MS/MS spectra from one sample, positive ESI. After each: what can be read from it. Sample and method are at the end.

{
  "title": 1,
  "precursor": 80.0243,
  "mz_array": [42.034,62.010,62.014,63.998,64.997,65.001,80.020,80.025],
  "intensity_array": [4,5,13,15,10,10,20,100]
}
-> Composition C2H7OS+; not identified further. The selected precursor is its M+1 isotope peak. RT = 99 s Energy setting: 50.

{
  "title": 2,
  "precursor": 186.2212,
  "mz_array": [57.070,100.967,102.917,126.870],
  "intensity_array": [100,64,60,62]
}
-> Composition C12H28N+; not identified further. Much of the strong signal is not assigned to this ion. RT = 99 s Energy setting: 50.

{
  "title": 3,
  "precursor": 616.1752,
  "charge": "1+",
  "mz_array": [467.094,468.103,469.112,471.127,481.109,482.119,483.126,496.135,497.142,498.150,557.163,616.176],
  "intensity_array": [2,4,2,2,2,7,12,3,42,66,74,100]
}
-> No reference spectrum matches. Formula candidates: C24H36NNaO14P+ (score 0.26, explains 100%). RT = 100 s Energy setting: 50.

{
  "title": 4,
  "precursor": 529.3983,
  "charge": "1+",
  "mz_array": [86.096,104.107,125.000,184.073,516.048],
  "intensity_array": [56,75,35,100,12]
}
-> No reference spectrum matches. Formula candidates: C32H53N2O4+ (score 0.16, explains 74%). Low-mass fragments fit 104.107 C5H14NO+, 86.096 C5H12N+. Commonly read as 104.107 (choline), though other structures fit. RT = 100 s Energy setting: 50.

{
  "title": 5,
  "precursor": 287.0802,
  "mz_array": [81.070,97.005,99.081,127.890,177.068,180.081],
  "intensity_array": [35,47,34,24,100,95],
  "annotation": ["C6H9+","CH6O3P+ loss of C8H15O3P","C6H11O+ loss of C3H10O5P2","","C7H14O3P+ loss of C2H7O3P",""]
}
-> Tentative composition C9H21O6P2+. Confidence 0.70. RT = 100 s Energy setting: 50.
Ranked candidates for C9H20O6P2 [M+H]+: CCC1(COP(C)(=O)OC)COP(C)(=O)OC1, p=0.38; not listed, p=0.62

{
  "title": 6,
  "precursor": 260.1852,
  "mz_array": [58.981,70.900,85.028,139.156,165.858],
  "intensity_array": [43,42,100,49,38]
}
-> Tentative composition C13H26NO4+. Much of the strong signal is not assigned to this ion. RT = 100 s Energy setting: 50.

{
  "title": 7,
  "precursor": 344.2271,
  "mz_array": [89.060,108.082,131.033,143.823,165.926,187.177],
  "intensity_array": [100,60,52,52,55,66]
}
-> Tentative composition C14H34NO8+. RT = 100 s Energy setting: 50.

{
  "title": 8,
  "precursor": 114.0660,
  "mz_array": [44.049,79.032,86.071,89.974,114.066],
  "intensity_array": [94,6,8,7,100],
  "annotation": ["C2H6N+ loss of C2H2N2O","","C3H8N3+ loss of CO","","C4H8N3O+ (precursor)"]
}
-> C4H8N3O+; most likely C4H7N3O as [M+H]+. No structure assigned. Confidence 0.87. RT = 102 s Energy setting: 50.
Ranked candidates for C4H7N3O [M+H]+: Creatinine, CN1CC(=O)NC1=N, p=0.33; not listed, p=0.67

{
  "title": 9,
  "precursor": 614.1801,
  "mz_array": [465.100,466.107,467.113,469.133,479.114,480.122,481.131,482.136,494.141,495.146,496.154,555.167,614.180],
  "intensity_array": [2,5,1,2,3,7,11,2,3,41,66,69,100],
  "annotation": ["","","","","","","C19H25N6O5S2+ loss of C3H7N3O3","","","","","","C22H32N9O8S2+ (precursor)"]
}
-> [2M+NH4]+ of C11H14N4O4S; a weak lead is 5'-Methylthioinosine, CSCC1OC(n2cnc3c(=O)[nH]cnc32)C(O)C1O or something close to it. This ion alone may not settle the call. Confidence 0.65. RT = 103 s Energy setting: 50.

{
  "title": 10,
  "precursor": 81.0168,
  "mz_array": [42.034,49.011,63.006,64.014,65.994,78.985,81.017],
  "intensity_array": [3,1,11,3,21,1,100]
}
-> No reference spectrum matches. Formula: undetermined. Losses from the precursor: H2O to 63.006. Low-mass fragments fit 42.034 C2H4N+. RT = 103 s Energy setting: 50.

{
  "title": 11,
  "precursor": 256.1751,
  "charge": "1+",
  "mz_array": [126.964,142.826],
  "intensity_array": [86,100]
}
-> Composition C10H26NO6+; not identified further. This ion alone may not settle the call. RT = 103 s Energy setting: 50.

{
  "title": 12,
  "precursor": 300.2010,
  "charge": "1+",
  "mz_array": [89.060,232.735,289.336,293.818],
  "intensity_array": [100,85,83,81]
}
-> Composition C12H30NO7+; not identified further. A better scan would help confirm this. Much of the strong signal is not assigned to this ion. RT = 103 s Energy setting: 50.

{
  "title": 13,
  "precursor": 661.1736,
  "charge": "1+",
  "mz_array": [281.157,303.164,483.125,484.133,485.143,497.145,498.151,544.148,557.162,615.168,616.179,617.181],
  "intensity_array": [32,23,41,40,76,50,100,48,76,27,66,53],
  "annotation": ["","","C23H24NaO10+ loss of C6H10O6","C23H25NaO10+•","C23H26NaO10+ loss of C6H8O6","C26H25O10+ loss of C3H9NaO6","","","C26H30NaO12+ loss of C3H4O4","C28H32NaO14+ loss of CH2O2","",""]
}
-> Tentative composition C29H34NaO16+. A better scan would help confirm this. Confidence 0.85. RT = 103 s Energy setting: 50.

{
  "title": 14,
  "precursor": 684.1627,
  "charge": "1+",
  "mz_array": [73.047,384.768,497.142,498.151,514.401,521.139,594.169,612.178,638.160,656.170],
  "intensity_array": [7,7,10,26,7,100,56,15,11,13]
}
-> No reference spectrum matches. Formula candidates: C24H35N3O18P+ (score 0.10, explains 82%). Losses from the precursor: CO to 656.170. RT = 104 s Energy setting: 50.

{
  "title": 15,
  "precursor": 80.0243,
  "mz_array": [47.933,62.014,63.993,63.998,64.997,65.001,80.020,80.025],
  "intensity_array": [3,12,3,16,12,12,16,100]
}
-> Composition C2H7OS+; not identified further. The selected precursor is its M+1 isotope peak. RT = 104 s Energy setting: 50.

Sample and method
Species: Homo sapiens (uninfected)
Instrument: Thermo Orbitrap Exploris 240
Treatment: vehicle (DMSO)
Material: red blood cells
Time: 8 h
Health: uninfected
Run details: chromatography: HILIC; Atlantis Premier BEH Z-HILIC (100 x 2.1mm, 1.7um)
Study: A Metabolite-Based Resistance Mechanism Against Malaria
